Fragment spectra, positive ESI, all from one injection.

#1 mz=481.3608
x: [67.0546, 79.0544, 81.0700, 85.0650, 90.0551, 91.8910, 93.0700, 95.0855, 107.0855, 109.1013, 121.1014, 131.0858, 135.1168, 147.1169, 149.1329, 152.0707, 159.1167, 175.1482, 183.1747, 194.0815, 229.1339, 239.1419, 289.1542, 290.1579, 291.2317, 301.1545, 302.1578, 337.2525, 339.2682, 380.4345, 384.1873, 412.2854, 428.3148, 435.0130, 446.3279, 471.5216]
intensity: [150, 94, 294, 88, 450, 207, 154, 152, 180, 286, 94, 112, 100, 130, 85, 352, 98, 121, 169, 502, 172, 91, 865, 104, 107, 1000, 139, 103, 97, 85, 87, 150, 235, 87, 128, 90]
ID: Fragments with one fitting formula: 159.1167 C12H15+, 152.0707 C8H10NO2+, 149.1329 C11H17+, 147.1169 C11H15+, 135.1168 C10H15+, 131.0858 C10H11+, 121.1014 C9H13+, 109.1013 C8H13+, 107.0855 C8H11+, 95.0855 C7H11+, 93.0700 C7H9+, 90.0551 C3H8NO2+, 85.0650 C5H9O+, 81.0700 C6H9+, 79.0544 C6H7+, 67.0546 C5H7+. No formula scored well. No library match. RT = 4.7 min

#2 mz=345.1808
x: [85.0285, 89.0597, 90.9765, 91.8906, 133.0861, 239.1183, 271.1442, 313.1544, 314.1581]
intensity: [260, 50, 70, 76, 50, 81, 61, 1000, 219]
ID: C19H25N2O4+; most likely C19H24N2O4 as [M+H]+. No structure assigned. RT = 4.6 min.
Peaks: 85.0285 = C4H5O2+ | 239.1183 = C15H15N2O+ | 271.1442 = C16H19N2O2+ | 313.1544 = C18H21N2O3+

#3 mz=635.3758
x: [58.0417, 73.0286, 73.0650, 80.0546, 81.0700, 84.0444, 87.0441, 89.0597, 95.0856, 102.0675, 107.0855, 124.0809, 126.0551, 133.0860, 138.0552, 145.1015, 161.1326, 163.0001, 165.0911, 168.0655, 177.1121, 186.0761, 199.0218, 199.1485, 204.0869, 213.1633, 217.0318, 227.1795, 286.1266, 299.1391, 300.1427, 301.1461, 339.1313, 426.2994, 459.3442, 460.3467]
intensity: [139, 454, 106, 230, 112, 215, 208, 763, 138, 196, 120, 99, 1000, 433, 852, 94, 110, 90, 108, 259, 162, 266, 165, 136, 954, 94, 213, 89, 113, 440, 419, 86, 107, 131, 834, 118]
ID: The ion is C33H56NaO10+. Another ion of the same compound would help confirm this. RT = 4.3 min

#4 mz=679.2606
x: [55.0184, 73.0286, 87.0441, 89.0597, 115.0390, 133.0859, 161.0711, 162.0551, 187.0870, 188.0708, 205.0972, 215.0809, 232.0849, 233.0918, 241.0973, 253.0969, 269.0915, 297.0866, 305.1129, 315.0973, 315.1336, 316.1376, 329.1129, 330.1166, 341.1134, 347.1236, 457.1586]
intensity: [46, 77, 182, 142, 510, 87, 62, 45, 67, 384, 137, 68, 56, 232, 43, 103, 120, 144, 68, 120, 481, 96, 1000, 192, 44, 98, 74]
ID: Fragments with one fitting formula: 133.0859 C6H13O3+, 115.0390 C5H7O3+, 89.0597 C4H9O2+, 87.0441 C4H7O2+, 73.0286 C3H5O2+. Tentative formulas, best first: C34H39N4O11+, score 0.09. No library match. RT = 4.4 min

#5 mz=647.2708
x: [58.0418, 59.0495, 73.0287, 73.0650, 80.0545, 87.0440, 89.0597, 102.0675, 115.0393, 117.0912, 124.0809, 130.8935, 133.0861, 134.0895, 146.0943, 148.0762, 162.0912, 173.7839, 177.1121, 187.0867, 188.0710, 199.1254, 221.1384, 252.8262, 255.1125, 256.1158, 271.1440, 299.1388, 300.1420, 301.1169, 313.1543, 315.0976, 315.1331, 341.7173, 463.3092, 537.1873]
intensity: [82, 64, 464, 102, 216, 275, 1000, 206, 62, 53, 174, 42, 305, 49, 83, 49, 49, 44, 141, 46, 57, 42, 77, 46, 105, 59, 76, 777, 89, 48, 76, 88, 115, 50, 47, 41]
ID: Fragments with one fitting formula: 133.0861 C6H13O3+, 117.0912 C6H13O2+, 115.0393 C5H7O3+, 89.0597 C4H9O2+, 87.0440 C4H7O2+, 73.0650 C4H9O+, 73.0287 C3H5O2+, 59.0495 C3H7O+. Possible markers: 133.0861 (polyethylene glycol unit), 89.0597 (polyethylene glycol unit). No formula scored well. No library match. RT = 4.5 min

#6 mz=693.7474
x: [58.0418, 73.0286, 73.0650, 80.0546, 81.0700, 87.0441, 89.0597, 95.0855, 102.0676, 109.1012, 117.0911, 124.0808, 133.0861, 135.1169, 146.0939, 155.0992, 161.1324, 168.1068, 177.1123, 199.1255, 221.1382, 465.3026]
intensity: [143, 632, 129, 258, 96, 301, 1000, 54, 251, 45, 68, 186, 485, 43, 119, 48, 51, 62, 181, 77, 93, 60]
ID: Fragments with one fitting formula: 161.1324 C12H17+, 133.0861 C6H13O3+, 117.0911 C6H13O2+, 95.0855 C7H11+, 89.0597 C4H9O2+, 87.0441 C4H7O2+, 81.0700 C6H9+, 73.0650 C4H9O+, 73.0286 C3H5O2+. Possible markers: 133.0861 (polyethylene glycol unit), 89.0597 (polyethylene glycol unit). No formula scored well. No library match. RT = 4.2 min

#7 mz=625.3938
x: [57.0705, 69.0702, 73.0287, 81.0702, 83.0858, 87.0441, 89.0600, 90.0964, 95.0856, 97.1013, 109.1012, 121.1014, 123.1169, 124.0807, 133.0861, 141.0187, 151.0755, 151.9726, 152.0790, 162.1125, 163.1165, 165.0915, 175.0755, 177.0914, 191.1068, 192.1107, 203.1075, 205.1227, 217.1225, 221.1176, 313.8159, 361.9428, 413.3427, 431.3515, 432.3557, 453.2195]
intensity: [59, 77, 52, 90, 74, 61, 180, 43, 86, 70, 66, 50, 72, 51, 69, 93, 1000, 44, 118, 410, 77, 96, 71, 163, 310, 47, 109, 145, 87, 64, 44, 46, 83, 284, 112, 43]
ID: C34H57O10+; most likely C34H56O10 as [M+H]+. No structure assigned. RT = 5.0 min.
Peaks: 57.0705 = C4H9+ | 69.0702 = C5H9+ | 73.0287 = C3H5O2+ | 81.0702 = C6H9+ | 83.0858 = C6H11+ | 87.0441 = C4H7O2+ | 95.0856 = C7H11+ | 97.1013 = C7H13+ | 109.1012 = C8H13+ | 121.1014 = C9H13+ | 123.1169 = C9H15+ | 141.0187 = C6H5O4+ | 151.0755 = C9H11O2+ | 165.0915 = C10H13O2+ | 175.0755 = C11H11O2+ | 177.0914 = C11H13O2+ | 191.1068 = C12H15O2+ | 203.1075 = C13H15O2+ | 205.1227 = C13H17O2+ | 217.1225 = C14H17O2+ | 221.1176 = C13H17O3+ | 413.3427 = C28H45O2+ | 431.3515 = C28H47O3+

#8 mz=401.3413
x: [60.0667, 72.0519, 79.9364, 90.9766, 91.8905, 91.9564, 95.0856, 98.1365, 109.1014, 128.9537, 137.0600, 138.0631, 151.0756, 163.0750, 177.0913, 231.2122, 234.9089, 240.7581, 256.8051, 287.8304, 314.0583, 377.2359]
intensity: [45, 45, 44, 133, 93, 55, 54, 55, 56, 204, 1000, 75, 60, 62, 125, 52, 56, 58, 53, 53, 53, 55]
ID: Fragments with one fitting formula: 151.0756 C9H11O2+, 137.0600 C8H9O2+, 109.1014 C8H13+, 95.0856 C7H11+. Tentative formulas, best first: C27H45O2+, score 0.38. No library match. RT = 5.8 min

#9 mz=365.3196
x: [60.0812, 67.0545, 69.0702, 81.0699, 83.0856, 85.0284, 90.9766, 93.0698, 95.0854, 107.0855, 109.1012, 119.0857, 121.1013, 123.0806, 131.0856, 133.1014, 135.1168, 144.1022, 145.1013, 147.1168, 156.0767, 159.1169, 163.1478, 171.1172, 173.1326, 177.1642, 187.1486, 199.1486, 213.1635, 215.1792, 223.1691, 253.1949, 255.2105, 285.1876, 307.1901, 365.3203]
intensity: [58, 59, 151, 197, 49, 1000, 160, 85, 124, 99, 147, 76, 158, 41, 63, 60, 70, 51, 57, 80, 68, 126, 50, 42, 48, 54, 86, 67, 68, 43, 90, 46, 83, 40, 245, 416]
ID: Fragments with one fitting formula: 159.1169 C12H15+, 156.0767 C6H10N3O2+, 147.1168 C11H15+, 145.1013 C11H13+, 144.1022 C7H14NO2+, 135.1168 C10H15+, 133.1014 C10H13+, 131.0856 C10H11+, 121.1013 C9H13+, 119.0857 C9H11+, 109.1012 C8H13+, 107.0855 C8H11+, 95.0854 C7H11+, 93.0698 C7H9+, 85.0284 C4H5O2+, 81.0699 C6H9+, 69.0702 C5H9+, 67.0545 C5H7+, 60.0812 C3H10N+. Possible markers: 85.0284 (the acylcarnitine marker). No formula scored well. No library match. RT = 4.5 min

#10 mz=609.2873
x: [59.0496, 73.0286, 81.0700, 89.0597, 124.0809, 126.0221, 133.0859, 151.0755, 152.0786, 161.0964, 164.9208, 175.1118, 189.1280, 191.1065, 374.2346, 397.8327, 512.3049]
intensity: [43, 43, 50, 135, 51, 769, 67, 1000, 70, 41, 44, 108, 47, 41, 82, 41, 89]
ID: Fragments with one fitting formula: 151.0755 C9H11O2+, 133.0859 C6H13O3+, 89.0597 C4H9O2+. No formula scored well. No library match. RT = 5.3 min

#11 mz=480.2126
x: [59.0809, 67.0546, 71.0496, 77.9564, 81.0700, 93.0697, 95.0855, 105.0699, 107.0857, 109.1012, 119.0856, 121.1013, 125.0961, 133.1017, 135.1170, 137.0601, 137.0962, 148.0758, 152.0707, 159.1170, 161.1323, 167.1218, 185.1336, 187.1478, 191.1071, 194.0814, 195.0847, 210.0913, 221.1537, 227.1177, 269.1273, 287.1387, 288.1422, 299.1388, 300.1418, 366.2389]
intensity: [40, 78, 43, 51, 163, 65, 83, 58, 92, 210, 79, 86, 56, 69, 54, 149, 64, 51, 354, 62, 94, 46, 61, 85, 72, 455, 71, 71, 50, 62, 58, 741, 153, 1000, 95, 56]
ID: C26H30N3O6+; most likely C26H29N3O6 as [M+H]+. No structure assigned. Class: Tetrapyrroles and derivatives. RT = 4.7 min.
Peaks: 67.0546 = C5H7+ | 71.0496 = C4H7O+ | 81.0700 = C6H9+ | 93.0697 = C7H9+ | 95.0855 = C7H11+ | 105.0699 = C8H9+ | 107.0857 = C8H11+ | 109.1012 = C8H13+ | 119.0856 = C9H11+ | 121.1013 = C9H13+ | 125.0961 = C8H13O+ | 133.1017 = C10H13+ | 135.1170 = C10H15+ | 137.0601 = C8H9O2+ | 137.0962 = C9H13O+ | 148.0758 = C9H10NO+ | 152.0707 = C8H10NO2+ | 159.1170 = C12H15+ | 161.1323 = C12H17+ | 185.1336 = C14H17+ | 187.1478 = C14H19+ | 191.1071 = C12H15O2+ | 194.0814 = C10H12NO3+ | 210.0913 = C14H12NO+ | 221.1537 = C14H21O2+ | 227.1177 = C14H15N2O+ | 287.1387 = C16H19N2O3+ | 299.1388 = C17H19N2O3+
Structure candidates for C26H29N3O6 [M+H]+, most likely first: C=CC1=C(C)C(=Cc2[nH]c(Cc3[nH]c(C=O)c(C)c3CCC(=O)O)c(CCC(=O)O)c2C)NC1=O: 0.21 | C=CC1=C(C)C(=O)NC1=Cc1[nH]c(Cc2[nH]c(C=O)c(C)c2CCC(=O)O)c(CCC(=O)O)c1C: 0.18 | none of these: 0.61

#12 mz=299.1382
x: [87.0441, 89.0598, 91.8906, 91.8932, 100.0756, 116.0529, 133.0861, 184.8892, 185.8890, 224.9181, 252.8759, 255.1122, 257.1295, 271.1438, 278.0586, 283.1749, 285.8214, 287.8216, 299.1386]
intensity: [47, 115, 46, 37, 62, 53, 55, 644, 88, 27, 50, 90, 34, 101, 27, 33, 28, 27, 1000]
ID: Losses from the precursor: CO to 271.1438. Fragments with one fitting formula: 133.0861 C6H13O3+, 100.0756 C5H10NO+, 89.0598 C4H9O2+, 87.0441 C4H7O2+. Possible markers: 89.0598 (polyethylene glycol unit). No formula scored well. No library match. RT = 7.4 min

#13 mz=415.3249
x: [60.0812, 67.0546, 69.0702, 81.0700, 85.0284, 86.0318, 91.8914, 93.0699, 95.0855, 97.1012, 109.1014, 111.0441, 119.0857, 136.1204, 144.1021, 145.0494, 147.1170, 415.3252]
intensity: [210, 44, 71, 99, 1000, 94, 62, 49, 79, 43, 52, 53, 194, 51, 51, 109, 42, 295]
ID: Fragments with one fitting formula: 144.1021 C7H14NO2+, 119.0857 C9H11+, 111.0441 C6H7O2+, 109.1014 C8H13+, 95.0855 C7H11+, 85.0284 C4H5O2+, 81.0700 C6H9+, 69.0702 C5H9+, 60.0812 C3H10N+. Possible markers: 85.0284 (the acylcarnitine marker). No formula scored well. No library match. RT = 4.7 min

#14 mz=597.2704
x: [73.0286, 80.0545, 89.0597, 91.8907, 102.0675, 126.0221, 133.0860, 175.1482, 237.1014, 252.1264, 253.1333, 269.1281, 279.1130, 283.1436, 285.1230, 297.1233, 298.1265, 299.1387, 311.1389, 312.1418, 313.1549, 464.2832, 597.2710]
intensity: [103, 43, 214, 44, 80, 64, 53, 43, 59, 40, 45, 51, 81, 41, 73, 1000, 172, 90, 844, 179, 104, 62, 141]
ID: C34H37N4O6+; most likely C34H36N4O6 as [M+H]+. No structure assigned. Class: Tetrapyrroles and derivatives. RT = 4.5 min.
Peaks: 73.0286 = C3H5O2+ | 175.1482 = C13H19+ | 237.1014 = C15H13N2O+ | 253.1333 = C16H17N2O+ | 269.1281 = C16H17N2O2+ | 279.1130 = C17H15N2O2+ | 283.1436 = C17H19N2O2+ | 285.1230 = C16H17N2O3+ | 297.1233 = C17H17N2O3+ | 299.1387 = C17H19N2O3+ | 311.1389 = C18H19N2O3+ | 313.1549 = C18H21N2O3+ | 597.2710 = C34H37N4O6+ precursor

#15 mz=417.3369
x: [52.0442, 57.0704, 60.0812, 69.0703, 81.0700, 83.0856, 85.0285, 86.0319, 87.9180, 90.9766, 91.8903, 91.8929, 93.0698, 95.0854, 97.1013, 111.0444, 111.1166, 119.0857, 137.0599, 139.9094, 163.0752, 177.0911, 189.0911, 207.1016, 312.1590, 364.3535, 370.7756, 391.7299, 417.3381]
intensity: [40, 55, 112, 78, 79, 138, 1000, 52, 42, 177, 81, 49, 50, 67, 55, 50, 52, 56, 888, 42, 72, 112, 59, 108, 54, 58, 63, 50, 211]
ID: The ion is C27H45O3+. A better scan would help confirm this. RT = 4.9 min.
Peaks: 57.0704 = C4H9+ | 69.0703 = C5H9+ | 81.0700 = C6H9+ | 83.0856 = C6H11+ | 85.0285 = C4H5O2+ | 93.0698 = C7H9+ | 95.0854 = C7H11+ | 97.1013 = C7H13+ | 111.0444 = C6H7O2+ | 111.1166 = C8H15+ | 119.0857 = C9H11+ | 137.0599 = C8H9O2+ | 163.0752 = C10H11O2+ | 177.0911 = C11H13O2+ | 189.0911 = C12H13O2+ | 207.1016 = C12H15O3+ | 417.3381 = C27H45O3+ precursor

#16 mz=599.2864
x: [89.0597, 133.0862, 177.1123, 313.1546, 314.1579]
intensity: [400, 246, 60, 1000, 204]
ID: Tentatively C=CC1=C(C)C(=Cc2[nH]c(Cc3[nH]c(C=C4NC(=O)C(C)=C4C=C)c(C)c3CCC(=O)O)c(CCC(=O)OC)c2C)NC1=O or a related isomer (C34H38N4O6, [M+H]+). Class: Tetrapyrroles and derivatives. RT = 5.9 min.
Peaks: 313.1546 = C18H21N2O3+
Structure candidates for C34H38N4O6 [M+H]+, most likely first: C=CC1=C(C)C(=Cc2[nH]c(Cc3[nH]c(C=C4NC(=O)C(C)=C4C=C)c(C)c3CCC(=O)O)c(CCC(=O)OC)c2C)NC1=O: 0.16 | C=CC1=C(C)C(=O)NC1=Cc1[nH]c(C(C)c2[nH]c(C=C3NC(=O)C(C)=C3C=C)c(C)c2CCC(=O)O)c(CCC(=O)O)c1C: 0.08 | C=CC1=C(C)C(=Cc2[nH]c(Cc3[nH]c(C=C4NC(=O)C(C)=C4C=C)c(C)c3CCC(=O)OC)c(CCC(=O)O)c2C)NC1=O: 0.06 | C=CC1=C(C)C(=O)NC1=Cc1[nH]c(Cc2[nH]c(C=C3NC(=O)C(C)=C3C=C)c(C)c2CCC(=O)OC)c(CCC(=O)O)c1C: 0.05 | C=CC1=C(C)C(=Cc2[nH]c(C(C)c3[nH]c(C=C4NC(=O)C(C)=C4C=C)c(C)c3CCC(=O)O)c(CCC(=O)O)c2C)NC1=O (in silico): 0.04 | none of these: 0.61

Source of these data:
Organism or sample type: Homo sapiens
Acquired on: Q Exactive
Study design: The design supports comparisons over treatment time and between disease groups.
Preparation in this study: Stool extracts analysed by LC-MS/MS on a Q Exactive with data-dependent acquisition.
Material: feces
Time: week 0
Clinical group: Crohn's disease
Title: Untargeted Metabolomics Samples UCSD
Accession: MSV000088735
